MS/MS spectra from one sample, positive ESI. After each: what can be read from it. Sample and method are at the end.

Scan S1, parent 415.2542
87.044	83 C4H7O2+;
89.060	999 C4H9O2+ (*CCOCCO);
99.044	75 C5H7O2+;
133.086	592 C6H13O3+ (*CCOCCOCCO);
177.113	125 C8H17O4+ (*CCOCCOCCOCCO);
316.126	72;
334.135	102;
362.131	133;
380.141	193;
398.152	138
What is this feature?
[M+H]+ of C18H38O10, probably Nonaethylene glycol, OCCOCCOCCOCCOCCOCCOCCOCCOCCO. This scan alone may not settle the call. Retention time: 3.9 min.
Chance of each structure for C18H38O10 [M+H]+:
  Nonaethylene glycol, OCCOCCOCCOCCOCCOCCOCCOCCOCCO, p=0.77
  something else, p=0.23

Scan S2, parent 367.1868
221.130	37 C12H17N2O2+;
233.129	113 C13H17N2O2+;
317.113	35;
317.150	69 C17H21N2O4+ (CH6O2 lost);
335.124	77;
335.162	44;
349.137	73;
349.177	188 C18H25N2O5+ (H2O lost);
350.127	40;
367.188	999 precursor
What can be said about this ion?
Ion formula probably C18H27N2O6+. This scan alone may not settle the call. Retention time: 3.9 min.

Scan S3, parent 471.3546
100.112	349 C6H14N+;
114.091	46 C6H12NO+;
182.154	54 C11H20NO+;
209.165	179 C12H21N2O+;
210.149	248 C12H20NO2+;
227.176	68 C12H23N2O2+;
228.160	78 C12H22NO3+;
245.186	60 C12H25N2O3+;
453.344	103 C24H45N4O4+ (H2O lost);
471.355	999 precursor
What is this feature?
Tentatively NCCCCCCNC(=O)CCCCC(=O)NCCCCCCNC(=O)CCCCC(=O)O or a related isomer (C24H46N4O5, [M+H]+). Retention time: 3.9 min.
Chance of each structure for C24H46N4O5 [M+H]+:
  NCCCCCCNC(=O)CCCCC(=O)NCCCCCCNC(=O)CCCCC(=O)O, p=0.40
  something else, p=0.60

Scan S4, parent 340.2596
100.112	226 C6H14N+;
114.091	141 C6H12NO+;
196.170	87 C12H22NO+;
209.165	157 C12H21N2O+;
213.196	225 C12H25N2O+;
263.139	116;
309.145	112;
322.130	98;
322.249	618 C18H32N3O2+ (H2O lost);
340.259	999 precursor
Annotation?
C18H34N3O3+; most likely C18H33N3O3 as [M+H]+. No structure assigned. Retention time: 4.0 min.
Chance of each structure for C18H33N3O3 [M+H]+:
  O=C1CCCCCNC(=O)CCCCC(=O)NCCCCCCN1 (in silico), p=0.17
  O=C1CCCCCNC(=O)CCCCCNC(=O)CCCCCN1, p=0.12
  something else, p=0.71

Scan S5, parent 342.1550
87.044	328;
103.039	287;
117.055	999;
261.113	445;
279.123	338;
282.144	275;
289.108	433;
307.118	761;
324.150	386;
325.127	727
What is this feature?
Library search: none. No formula scored well. Losses from the precursor: H2O + NH3 to 307.118. Low-mass fragments fit 117.055 C5H9O3+, 103.039 C4H7O3+, 87.044 C4H7O2+. Retention time: 4.0 min.

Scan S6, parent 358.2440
89.060	765 C4H9O2+;
103.075	999 C5H11O2+;
133.086	556 C6H13O3+;
147.102	403 C7H15O3+;
277.107	240;
295.118	211;
305.102	203;
323.113	418;
341.124	258;
341.217	339 C15H33O8+ (NH3 lost)
Annotation?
Tentatively COCCOCCOCCOCCOCCOCCOCCO or a related isomer (C15H32O8, [M+NH4]+). Class: Organooxygen compounds. Retention time: 4.0 min.
Chance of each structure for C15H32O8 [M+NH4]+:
  COCCOCCOCCOCCOCCOCCOCCO, p=0.40
  something else, p=0.60

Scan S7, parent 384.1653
99.044	308 C5H7O2+;
127.075	411 C7H11O2+;
173.082	432 C8H13O4+;
285.114	295;
303.124	490;
321.135	413;
331.119	558 C18H19O6+ (2 H2O + NH3 lost);
349.130	999;
367.139	812 C18H23O8+ (NH3 lost);
384.169	472 precursor
What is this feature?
C18H26NO8+; most likely C18H22O8 as [M+NH4]+. No structure assigned. Retention time: 4.1 min.

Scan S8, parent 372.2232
89.060	297 C4H9O2+;
100.112	130;
117.055	999 C5H9O3+;
133.086	226 C6H13O3+;
161.081	96 C7H13O4+;
291.123	69;
319.118	77;
337.128	119;
355.139	74;
355.196	99 C15H31O9+ (NH3 lost)
What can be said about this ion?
Tentatively COC(=O)COCCOCCOCCOCCOCCOCCO or a related isomer (C15H30O9, [M+NH4]+). Class: Carboxylic acids and derivatives. Retention time: 4.1 min.
Chance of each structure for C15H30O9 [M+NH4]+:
  COC(=O)COCCOCCOCCOCCOCCOCCO, p=0.17
  O=C(O)CCOCCOCCOCCOCCOCCOCCO, p=0.04
  something else, p=0.79

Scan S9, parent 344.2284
87.044	999 C4H7O2+;
148.112	152;
175.097	276 C8H15O4+;
263.128	85;
291.124	119;
309.098	132;
309.134	168;
327.108	76;
327.145	100;
344.223	129
What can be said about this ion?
Tentatively heptaethylene glycol, OCCOCCOCCOCCOCCOCCOCCO (C14H30O8, [M+NH4]+). Retention time: 4.1 min.
Chance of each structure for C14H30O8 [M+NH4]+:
  heptaethylene glycol, OCCOCCOCCOCCOCCOCCOCCO, p=0.67
  something else, p=0.33

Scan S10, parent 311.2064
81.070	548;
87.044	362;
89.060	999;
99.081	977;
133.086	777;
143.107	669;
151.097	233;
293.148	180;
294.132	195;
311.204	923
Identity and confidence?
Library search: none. Ranked ion formulas (unconfirmed): C14H31O7+, score 0.87. Top candidate: [M+H]+ of C14H30O7. Under C14H31O7+: assigned ions: 151.097 C6H15O4+, 143.107 C8H15O2+, 133.086 C6H13O3+, 99.081 C6H11O+, 89.060 C4H9O2+, 87.044 C4H7O2+, 81.070 C6H9+. Retention time: 4.2 min.

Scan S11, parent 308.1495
188.106	40 C12H14NO+;
202.123	57 C13H16NO+;
216.102	60 C13H14NO2+ (C3H8O3 lost);
230.118	388 C14H16NO2+ (C2H6O3 lost);
258.113	402 C15H16NO3+ (CH6O2 lost);
262.144	128 C15H20NO3+ (CH2O2 lost);
276.123	343 C15H18NO4+ (CH4O lost);
290.105	45;
290.137	832;
308.150	999 precursor
Best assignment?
C16H22NO5+; most likely C16H21NO5 as [M+H]+. No structure assigned. Retention time: 4.2 min.

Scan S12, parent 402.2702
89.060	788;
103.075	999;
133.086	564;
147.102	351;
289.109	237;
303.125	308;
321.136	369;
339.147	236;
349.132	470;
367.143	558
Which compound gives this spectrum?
Tentatively COCCOCCOCCOCCOCCOCCOCCOCCO or a related isomer (C17H36O9, [M+NH4]+). Some main peaks are unassigned, so the spectrum may be mixed. Retention time: 4.3 min.

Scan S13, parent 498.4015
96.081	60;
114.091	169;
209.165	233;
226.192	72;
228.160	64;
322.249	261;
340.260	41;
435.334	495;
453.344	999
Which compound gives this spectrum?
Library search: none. No formula scored well. Losses from the precursor: C2H7N to 453.344. Low-mass fragments fit 114.091 C6H12NO+, 96.081 C6H10N+. Retention time: 4.4 min.

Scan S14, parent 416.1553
89.060	355 C4H9O2+;
117.055	999 C5H9O3+;
133.086	255 C6H13O3+;
161.081	101 C7H13O4+;
177.112	70 C8H17O4+;
363.151	48;
381.163	49;
399.231	60
Identity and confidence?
C18H26NO10+; most likely C18H22O10 as [M+NH4]+. No structure assigned. Retention time: 4.4 min.

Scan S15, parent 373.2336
100.112	162 C6H14N+;
111.044	91 C6H7O2+;
114.092	115 C6H12NO+;
128.071	125 C6H10NO2+;
182.154	292 C11H20NO+;
210.149	999 C12H20NO2+;
228.160	262 C12H22NO3+;
337.213	313 C18H29N2O4+ (2 H2O lost);
338.131	69;
355.224	230 C18H31N2O5+ (H2O lost)
Annotation?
Tentatively O=C(O)CCCCC(=O)NCCCCCCNC(=O)CCCCC(=O)O or a related isomer (C18H32N2O6, [M+H]+). Class: Carboxylic acids and derivatives. Retention time: 4.5 min.
Chance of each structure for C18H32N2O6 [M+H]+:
  O=C(O)CCCCC(=O)NCCCCCCNC(=O)CCCCC(=O)O, p=0.25
  something else, p=0.75

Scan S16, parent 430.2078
87.044	621 C4H7O2+;
111.044	621 C6H7O2+;
331.117	457 C18H19O6+ (C2H13NO3 lost);
335.113	443 C17H19O7+ (C3H13NO2 lost);
349.128	650 C18H21O7+ (C2H11NO2 lost);
367.139	470 C18H23O8+ (C2H9NO lost);
377.123	649;
377.161	483 C20H25O7+ (2 H2O + NH3 lost);
395.133	999;
413.141	401
What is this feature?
C20H32NO9+; most likely C20H28O9 as [M+NH4]+. No structure assigned. Retention time: 4.6 min.
Chance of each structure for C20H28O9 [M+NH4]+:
  COC1C2OC(=O)C(C2(O)C(C)C)C2(O)C3OC3C3(CC(C(C)O)C(=O)O3)C12C (in silico), p=0.06
  COC1C(O)C2C(=C3C(O)C(O)C4(CC(C(C)O)C(=O)O4)C31C)C(=O)OC2(C)C, p=0.04
  something else, p=0.90

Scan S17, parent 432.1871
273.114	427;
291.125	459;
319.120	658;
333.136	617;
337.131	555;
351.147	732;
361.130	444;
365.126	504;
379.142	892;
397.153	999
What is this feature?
Ion formula C19H30NO10+; adduct and structure open. This scan alone may not settle the call. Retention time: 4.7 min.

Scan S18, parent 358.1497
179.071	384 C10H11O3+;
277.108	445 C15H17O5+ (CH7NO3 lost);
277.144	409;
295.118	452 C15H19O6+ (CH5NO2 lost);
305.102	366 C16H17O6+ (2 H2O + NH3 lost);
305.139	999;
323.113	775 C16H19O7+ (H2O + NH3 lost);
323.149	622;
326.124	290 C15H20NO7+ (CH4O lost);
341.123	513 C16H21O8+ (NH3 lost)
What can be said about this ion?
Ion formula C16H24NO8+; adduct and structure open. Retention time: 4.8 min.

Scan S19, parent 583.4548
96.081	73 C6H10N+;
114.091	272 C6H12NO+;
209.165	253 C12H21N2O+;
226.192	81 C12H24N3O+;
228.160	113 C12H22NO3+;
322.249	192 C18H32N3O2+;
339.276	49 C18H35N4O2+;
435.333	149 C24H43N4O3+;
548.418	332 C30H54N5O4+ (H2O + NH3 lost);
566.428	999 C30H56N5O5+ (NH3 lost)
Annotation?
C30H59N6O5+; most likely C30H55N5O5 as [M+NH4]+. No structure assigned. Retention time: 4.8 min.
Chance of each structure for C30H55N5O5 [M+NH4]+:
  O=C1CCCCCNC(=O)CCCCCNC(=O)CCCCCNC(=O)CCCCCNC(=O)CCCCCN1, p=0.49
  something else, p=0.51

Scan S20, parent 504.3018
87.044	57 C4H7O2+;
89.060	434 C4H9O2+ (*CCOCCO);
117.055	999 C5H9O3+;
133.086	302 C6H13O3+ (*CCOCCOCCO);
161.081	108 C7H13O4+;
177.112	75 C8H17O4+ (*CCOCCOCCOCCO)
What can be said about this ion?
[M+NH4]+ of C21H42O12, probably COC(=O)COCCOCCOCCOCCOCCOCCOCCOCCOCCO. Class: Carboxylic acids and derivatives. Retention time: 4.8 min.
Chance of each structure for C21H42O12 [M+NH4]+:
  COC(=O)COCCOCCOCCOCCOCCOCCOCCOCCOCCO, p=0.76
  something else, p=0.24

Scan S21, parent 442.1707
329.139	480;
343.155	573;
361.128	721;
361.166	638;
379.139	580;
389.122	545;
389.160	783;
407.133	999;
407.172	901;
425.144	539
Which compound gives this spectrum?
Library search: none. No formula scored well. Losses from the precursor: NH3 to 425.144, H2O + NH3 to 407.133. Retention time: 5.0 min.

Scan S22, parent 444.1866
285.112	337 C17H17O4+;
303.123	350 C17H19O5+;
331.118	457 C18H19O6+;
345.134	443 C19H21O6+ (CH9NO4 lost);
349.128	470 C18H21O7+ (C2H9NO3 lost);
363.144	603 C19H23O7+ (CH7NO3 lost);
377.123	411 C19H21O8+ (CH9NO2 lost);
381.155	391 C19H25O8+ (CH5NO2 lost);
391.139	659 C20H23O8+ (2 H2O + NH3 lost);
409.148	999
Annotation?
C20H30NO10+; most likely C20H26O10 as [M+NH4]+. No structure assigned. Retention time: 5.0 min.

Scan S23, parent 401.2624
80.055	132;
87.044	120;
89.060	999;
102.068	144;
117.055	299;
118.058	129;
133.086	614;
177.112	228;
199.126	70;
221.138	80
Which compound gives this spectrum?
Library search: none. No formula scored well. Low-mass fragments fit 133.086 C6H13O3+, 117.055 C5H9O3+, 89.060 C4H9O2+, 87.044 C4H7O2+. Often a marker: 133.086 (polyethylene glycol unit), 89.060 (polyethylene glycol unit); isomers are possible. Retention time: 5.1 min.

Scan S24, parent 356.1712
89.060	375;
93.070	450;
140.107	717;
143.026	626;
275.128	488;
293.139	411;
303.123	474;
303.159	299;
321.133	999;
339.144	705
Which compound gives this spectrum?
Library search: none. Ranked ion formulas (unconfirmed): C17H26NO7+, score 0.82. Under C17H26NO7+: fragments: 339.144 C17H23O7+, 321.133 C17H21O6+, 303.123 C17H19O5+, 293.139 C16H21O5+, 275.128 C16H19O4+, 93.070 C7H9+, 89.060 C4H9O2+. Losses from the precursor: NH3 to 339.144, H2O + NH3 to 321.133. Retention time: 5.1 min.

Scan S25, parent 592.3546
87.044	81 C4H7O2+;
89.060	475 C4H9O2+ (*CCOCCO);
117.055	999 C5H9O3+;
133.086	327 C6H13O3+ (*CCOCCOCCO);
161.081	104 C7H13O4+;
177.112	82 C8H17O4+ (*CCOCCOCCOCCO)
Which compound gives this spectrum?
[M+NH4]+ of C25H50O14, probably COC(=O)COCCOCCOCCOCCOCCOCCOCCOCCOCCOCCOCCO. Class: Carboxylic acids and derivatives. Retention time: 5.2 min.
Chance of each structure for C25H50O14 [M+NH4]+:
  COC(=O)COCCOCCOCCOCCOCCOCCOCCOCCOCCOCCOCCO, p=0.72
  something else, p=0.28

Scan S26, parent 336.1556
90.055	291 C3H8NO2+;
105.070	225 C8H9+;
122.097	86 C8H12N+;
147.077	315 C5H11N2O3+;
148.076	288 C9H10NO+;
190.086	596 C11H12NO2+;
208.097	257 C11H14NO3+;
219.113	999 C12H15N2O2+;
247.108	284 C13H15N2O3+ (C3H7NO2 lost);
287.139	514
What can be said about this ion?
C16H22N3O5+; most likely C16H21N3O5 as [M+H]+. No structure assigned. Retention time: 5.2 min.

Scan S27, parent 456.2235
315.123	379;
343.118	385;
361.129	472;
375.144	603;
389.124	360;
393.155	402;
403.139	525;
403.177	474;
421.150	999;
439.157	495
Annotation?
C22H34NO9+; most likely C22H30O9 as [M+NH4]+. No structure assigned. Retention time: 5.3 min.

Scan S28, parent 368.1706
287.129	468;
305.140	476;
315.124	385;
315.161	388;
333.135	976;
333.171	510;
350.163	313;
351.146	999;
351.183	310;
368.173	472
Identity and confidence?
C18H26NO7+; most likely C18H22O7 as [M+NH4]+. No structure assigned. Retention time: 5.3 min.

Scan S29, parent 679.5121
100.112	348 C6H14N+;
182.154	116 C11H20NO+;
209.165	363 C12H21N2O+;
210.149	405 C12H20NO2+;
226.192	68 C12H24N3O+;
326.281	80 C18H36N3O2+;
336.228	88 C18H30N3O3+;
452.360	59 C24H46N5O3+;
661.502	155 C36H65N6O5+ (H2O lost);
679.512	999 precursor
Annotation?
Tentatively O=C1CCCCC(=O)NCCCCCCNC(=O)CCCCC(=O)NCCCCCCNC(=O)CCCCC(=O)NCCCCCCN1 or a related isomer (C36H66N6O6, [M+H]+). Class: Lactams. Retention time: 5.4 min.
Chance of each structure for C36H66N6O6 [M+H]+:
  O=C1CCCCC(=O)NCCCCCCNC(=O)CCCCC(=O)NCCCCCCNC(=O)CCCCC(=O)NCCCCCCN1, p=0.35
  something else, p=0.65

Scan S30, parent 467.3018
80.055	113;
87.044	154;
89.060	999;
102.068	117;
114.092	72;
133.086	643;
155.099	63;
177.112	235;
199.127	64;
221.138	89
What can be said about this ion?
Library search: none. No formula scored well. Low-mass fragments fit 133.086 C6H13O3+, 114.092 C6H12NO+, 89.060 C4H9O2+, 87.044 C4H7O2+. Often a marker: 133.086 (polyethylene glycol unit), 89.060 (polyethylene glycol unit); isomers are possible. Retention time: 5.4 min.

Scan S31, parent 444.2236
89.060	712 C4H9O2+;
117.055	839 C5H9O3+;
303.123	481;
331.118	563 C18H19O6+;
349.128	596 C18H21O7+ (C3H13NO2 lost);
363.144	652 C19H23O7+ (C2H11NO2 lost);
377.123	509;
381.155	465 C19H25O8+ (C2H9NO lost);
391.139	586;
409.150	999
What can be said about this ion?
C21H34NO9+; most likely C21H30O9 as [M+NH4]+. No structure assigned. Retention time: 5.6 min.

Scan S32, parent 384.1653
285.150	377;
303.124	477 C17H19O5+ (CH7NO3 lost);
303.160	530;
321.135	588 C17H21O6+ (CH5NO2 lost);
331.118	357 C18H19O6+ (2 H2O + NH3 lost);
331.156	655;
349.129	903 C18H21O7+ (H2O + NH3 lost);
349.166	999;
367.140	695 C18H23O8+ (NH3 lost);
367.177	619
Identity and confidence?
C18H26NO8+; most likely C18H22O8 as [M+NH4]+. No structure assigned. Retention time: 5.6 min.

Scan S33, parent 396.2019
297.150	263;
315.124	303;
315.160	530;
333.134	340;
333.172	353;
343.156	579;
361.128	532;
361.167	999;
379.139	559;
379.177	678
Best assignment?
C20H30NO7+; most likely C20H26O7 as [M+NH4]+. No structure assigned. Retention time: 5.8 min.

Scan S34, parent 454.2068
313.144	352 C19H21O4+;
341.139	398 C20H21O5+;
355.155	384 C21H23O5+ (CH9NO4 lost);
359.150	415 C20H23O6+ (C2H9NO3 lost);
373.165	552 C21H25O6+ (CH7NO3 lost);
387.145	322 C21H23O7+ (CH9NO2 lost);
391.176	392 C21H27O7+ (CH5NO2 lost);
401.160	602 C22H25O7+ (2 H2O + NH3 lost);
419.172	999;
437.185	562
Best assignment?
Ion formula C22H32NO9+; adduct and structure open. Retention time: 5.8 min.

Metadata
Source given for the study: environmental samples
MS platform: Q Exactive
Study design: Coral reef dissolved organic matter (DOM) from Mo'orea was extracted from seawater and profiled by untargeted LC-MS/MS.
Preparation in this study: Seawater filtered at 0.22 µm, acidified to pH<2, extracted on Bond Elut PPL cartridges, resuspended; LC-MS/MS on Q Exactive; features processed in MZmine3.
Method: Q Exactive LC-MS/MS, PPL extract
Material: seawater DOM (PPL extract)
Setting: coral reef, Mo'orea
Data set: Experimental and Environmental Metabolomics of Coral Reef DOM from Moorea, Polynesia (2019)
